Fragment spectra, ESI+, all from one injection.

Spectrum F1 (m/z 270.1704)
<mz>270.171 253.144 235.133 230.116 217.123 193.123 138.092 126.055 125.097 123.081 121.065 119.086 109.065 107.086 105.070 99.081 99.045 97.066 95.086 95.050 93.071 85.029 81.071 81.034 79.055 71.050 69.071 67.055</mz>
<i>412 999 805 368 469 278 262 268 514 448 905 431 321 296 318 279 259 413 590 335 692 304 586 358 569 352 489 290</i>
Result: Mass differences fit NH3 to 253.144, H2O + NH3 to 235.133. By mass alone: 121.065 C8H9O+, 95.086 C7H11+, 93.071 C7H9+. RT 561 s.

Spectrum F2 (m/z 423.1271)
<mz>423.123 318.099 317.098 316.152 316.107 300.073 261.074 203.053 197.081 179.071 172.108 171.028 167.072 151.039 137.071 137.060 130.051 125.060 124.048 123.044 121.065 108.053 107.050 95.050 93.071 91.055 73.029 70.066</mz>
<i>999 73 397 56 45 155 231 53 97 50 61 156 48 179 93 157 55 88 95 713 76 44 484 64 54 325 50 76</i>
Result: Mass differences fit C6H10O5 to 261.074. By mass alone: 125.060 C7H9O2+, 123.044 C7H7O2+, 107.050 C7H7O+. RT 555 s.

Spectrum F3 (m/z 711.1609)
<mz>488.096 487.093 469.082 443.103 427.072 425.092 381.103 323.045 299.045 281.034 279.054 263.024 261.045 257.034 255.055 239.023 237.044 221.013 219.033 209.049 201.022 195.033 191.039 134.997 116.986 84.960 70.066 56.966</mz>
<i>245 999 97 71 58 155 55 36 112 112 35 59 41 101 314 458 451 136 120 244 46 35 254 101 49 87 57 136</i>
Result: By mass alone: 70.066 C4H8N+. Candidate ion formulas, none certain: C31H35O17S+ (89% of fragment height). RT 540 s.

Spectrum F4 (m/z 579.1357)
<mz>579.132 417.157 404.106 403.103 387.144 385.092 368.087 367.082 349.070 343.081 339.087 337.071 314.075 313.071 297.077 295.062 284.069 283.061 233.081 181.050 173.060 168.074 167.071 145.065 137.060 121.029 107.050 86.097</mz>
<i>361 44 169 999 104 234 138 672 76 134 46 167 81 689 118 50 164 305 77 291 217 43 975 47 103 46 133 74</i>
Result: Ion C26H27O15+, likely [M+H]+ of C26H26O15; structure open. Likely class: Flavonoids. RT 553 s.

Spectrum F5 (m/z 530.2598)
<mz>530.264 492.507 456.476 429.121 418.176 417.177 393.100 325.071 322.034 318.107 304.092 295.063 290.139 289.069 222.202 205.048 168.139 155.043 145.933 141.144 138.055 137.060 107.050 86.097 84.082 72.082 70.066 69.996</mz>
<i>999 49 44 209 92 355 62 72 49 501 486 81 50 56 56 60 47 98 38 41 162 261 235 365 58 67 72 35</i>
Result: Peaks explained: 318.107 C13H17N3NaO5+, 304.092 C12H15N3NaO5+. Ion C24H37N5NaO7+, likely [M+Na]+ of C24H37N5O7; structure open. RT 555 s.

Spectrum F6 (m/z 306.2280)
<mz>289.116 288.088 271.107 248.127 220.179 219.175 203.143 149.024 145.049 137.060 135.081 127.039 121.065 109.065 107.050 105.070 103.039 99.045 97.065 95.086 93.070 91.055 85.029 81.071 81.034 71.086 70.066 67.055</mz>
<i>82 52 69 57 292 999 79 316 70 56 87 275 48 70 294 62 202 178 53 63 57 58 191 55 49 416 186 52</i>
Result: By mass alone: 103.039 C4H7O3+, 85.029 C4H5O2+, 71.086 C5H11+. RT 548 s.

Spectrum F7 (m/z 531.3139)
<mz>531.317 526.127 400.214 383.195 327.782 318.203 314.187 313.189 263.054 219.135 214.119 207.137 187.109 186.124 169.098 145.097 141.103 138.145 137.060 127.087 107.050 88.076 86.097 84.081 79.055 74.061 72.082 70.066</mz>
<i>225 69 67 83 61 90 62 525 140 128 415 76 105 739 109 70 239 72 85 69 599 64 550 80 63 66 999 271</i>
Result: By mass alone: 107.050 C7H7O+, 86.097 C5H12N+, 72.082 C4H10N+. Often a marker: 86.097 (leucine or isoleucine immonium); isomers are possible. RT 543 s.

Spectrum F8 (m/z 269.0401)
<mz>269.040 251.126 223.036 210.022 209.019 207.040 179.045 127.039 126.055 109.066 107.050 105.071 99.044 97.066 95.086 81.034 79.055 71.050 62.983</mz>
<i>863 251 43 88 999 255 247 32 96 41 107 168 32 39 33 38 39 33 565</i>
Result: Mass differences fit C2H4O2 to 209.019. By mass alone: 126.055 C6H8NO2+. RT 539 s.

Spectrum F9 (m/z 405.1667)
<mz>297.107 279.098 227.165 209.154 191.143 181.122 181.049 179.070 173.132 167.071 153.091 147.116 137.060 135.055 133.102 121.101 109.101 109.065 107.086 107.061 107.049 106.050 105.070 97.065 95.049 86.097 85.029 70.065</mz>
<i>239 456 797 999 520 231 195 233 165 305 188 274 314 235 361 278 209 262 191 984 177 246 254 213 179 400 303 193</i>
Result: By mass alone: 133.102 C10H13+, 107.061 C6H7N2+, 86.097 C5H12N+. Often a marker: 86.097 (leucine or isoleucine immonium); isomers are possible. RT 536 s.

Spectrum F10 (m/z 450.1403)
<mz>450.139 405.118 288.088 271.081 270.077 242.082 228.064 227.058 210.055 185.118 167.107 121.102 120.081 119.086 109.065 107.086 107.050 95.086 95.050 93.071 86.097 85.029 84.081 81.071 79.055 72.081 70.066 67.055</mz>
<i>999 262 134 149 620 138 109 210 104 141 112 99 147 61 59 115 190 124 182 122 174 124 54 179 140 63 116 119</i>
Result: Mass differences fit C6H10O5 to 288.088, C6H12O6 to 270.077. Ion C21H24NO10+, likely [M+H]+ of C21H23NO10; structure open. RT 539 s.

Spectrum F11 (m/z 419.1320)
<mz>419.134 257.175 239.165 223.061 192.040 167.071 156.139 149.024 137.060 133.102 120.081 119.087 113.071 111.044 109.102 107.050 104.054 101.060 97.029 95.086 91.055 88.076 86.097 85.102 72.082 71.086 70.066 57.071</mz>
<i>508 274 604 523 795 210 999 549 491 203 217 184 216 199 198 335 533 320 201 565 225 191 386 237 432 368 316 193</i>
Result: By mass alone: 156.139 C9H18NO+, 95.086 C7H11+, 72.082 C4H10N+. RT 537 s.

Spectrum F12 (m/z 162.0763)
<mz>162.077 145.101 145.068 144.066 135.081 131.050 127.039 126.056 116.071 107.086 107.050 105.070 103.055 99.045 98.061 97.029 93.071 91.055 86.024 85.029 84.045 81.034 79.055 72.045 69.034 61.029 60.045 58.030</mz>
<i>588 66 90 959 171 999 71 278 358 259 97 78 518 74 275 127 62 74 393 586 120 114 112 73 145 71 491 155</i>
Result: Mass differences fit H2O to 144.066, 2 H2O to 126.056, CH2O2 to 116.071, CH2O2 + H2O to 98.061. Fragment formulas: 144.066 C6H10NO3+, 126.056 C6H8NO2+, 116.071 C5H10NO2+, 86.024 C3H4NO2+, 85.029 C4H5O2+, 60.045 C2H6NO+. Composition C6H12NO4+; not identified further. RT 543 s.
Possible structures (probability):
- 2-amino-3,4,5,6-tetrahydroxyhexanal, NC(C=O)C(O)C(O)C(O)CO as [M+H-H2O]+ (0.11)
- Glucosamine, NC1C(O)OC(CO)C(O)C1O as [M+H-H2O]+ (0.05)
- 3-amino-2,3-dideoxy-scyllo-inosose, NC1CC(=O)C(O)C(O)C1O as [M+H]+ (0.03)
- none of these (0.81)

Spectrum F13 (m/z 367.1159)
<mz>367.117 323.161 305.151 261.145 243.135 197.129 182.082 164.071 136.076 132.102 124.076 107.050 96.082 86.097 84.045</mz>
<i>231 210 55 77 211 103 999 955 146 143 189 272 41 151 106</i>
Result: By mass alone: 124.076 C7H10NO+, 107.050 C7H7O+, 86.097 C5H12N+. Often a marker: 86.097 (leucine or isoleucine immonium); isomers are possible. RT 532 s.

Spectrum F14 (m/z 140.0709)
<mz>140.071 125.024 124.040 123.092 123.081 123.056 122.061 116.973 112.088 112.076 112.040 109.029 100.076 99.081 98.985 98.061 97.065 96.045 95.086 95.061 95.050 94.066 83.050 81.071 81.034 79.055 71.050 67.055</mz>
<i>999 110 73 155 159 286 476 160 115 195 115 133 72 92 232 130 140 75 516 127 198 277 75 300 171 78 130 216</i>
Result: Mass differences fit H2O to 122.061, CO to 112.076, CH3NO to 95.050, CH2O2 to 94.066. Peaks explained: 122.061 C7H8NO+, 94.066 C6H8N+, 81.071 C6H9+, 67.055 C5H7+. Composition C7H10NO2+; not identified further. RT 555 s.

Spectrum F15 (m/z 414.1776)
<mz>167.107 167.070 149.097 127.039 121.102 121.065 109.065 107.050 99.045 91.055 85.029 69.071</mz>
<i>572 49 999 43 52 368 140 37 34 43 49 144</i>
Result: By mass alone: 149.097 C10H13O+, 121.065 C8H9O+, 69.071 C5H9+. Candidate ion formulas, none certain: C19H28NO9+ (91% of fragment height). RT 548 s.

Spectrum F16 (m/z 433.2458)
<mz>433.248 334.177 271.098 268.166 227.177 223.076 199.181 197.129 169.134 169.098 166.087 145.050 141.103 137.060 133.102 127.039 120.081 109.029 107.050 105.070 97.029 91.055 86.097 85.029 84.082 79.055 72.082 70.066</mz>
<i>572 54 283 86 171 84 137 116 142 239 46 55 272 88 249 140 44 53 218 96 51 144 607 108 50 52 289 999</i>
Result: By mass alone: 141.103 C7H13N2O+, 86.097 C5H12N+, 70.066 C4H8N+. Often a marker: 86.097 (leucine or isoleucine immonium), 70.066 (proline immonium); isomers are possible. Candidate ion formulas, none certain: C22H33N4O5+ (83% of fragment height). RT 530 s.

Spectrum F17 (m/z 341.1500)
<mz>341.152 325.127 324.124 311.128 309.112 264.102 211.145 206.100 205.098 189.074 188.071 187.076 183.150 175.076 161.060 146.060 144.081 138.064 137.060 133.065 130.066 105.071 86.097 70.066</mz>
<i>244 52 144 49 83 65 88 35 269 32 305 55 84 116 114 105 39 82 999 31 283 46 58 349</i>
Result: Mass differences fit NH3 to 324.124. [M+H]+ of C19H20N2O4; probably COc1cc(CNC(Cc2c[nH]c3ccccc23)C(=O)O)ccc1O or a near isomer. Likely class: Carboxylic acids and derivatives. RT 562 s.
Possible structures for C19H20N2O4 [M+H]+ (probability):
- COc1cc(CNC(Cc2c[nH]c3ccccc23)C(=O)O)ccc1O (0.29)
- COc1ccc(CNC(Cc2c[nH]c3ccccc23)C(=O)O)cc1O (in silico) (0.03)
- none of these (0.68)

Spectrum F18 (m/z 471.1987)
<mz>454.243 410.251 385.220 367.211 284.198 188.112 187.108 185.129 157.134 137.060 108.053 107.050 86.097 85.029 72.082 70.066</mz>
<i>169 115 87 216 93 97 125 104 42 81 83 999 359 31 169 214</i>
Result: By mass alone: 107.050 C7H7O+, 86.097 C5H12N+, 72.082 C4H10N+. Often a marker: 86.097 (leucine or isoleucine immonium); isomers are possible. RT 527 s.

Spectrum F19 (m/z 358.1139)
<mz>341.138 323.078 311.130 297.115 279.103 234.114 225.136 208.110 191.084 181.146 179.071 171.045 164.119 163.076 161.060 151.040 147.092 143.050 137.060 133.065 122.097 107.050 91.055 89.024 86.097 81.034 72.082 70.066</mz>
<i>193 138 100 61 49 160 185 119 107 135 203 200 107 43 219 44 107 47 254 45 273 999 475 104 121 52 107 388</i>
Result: Mass differences fit H2O + NH3 to 323.078. Composition C15H20NO9+; not identified further. This scan alone may not settle the call. RT 533 s.

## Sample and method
Organism or sample type: Cyrtopodium glutiniferum
Mass spectrometer: Q Exactive Plus
Preparation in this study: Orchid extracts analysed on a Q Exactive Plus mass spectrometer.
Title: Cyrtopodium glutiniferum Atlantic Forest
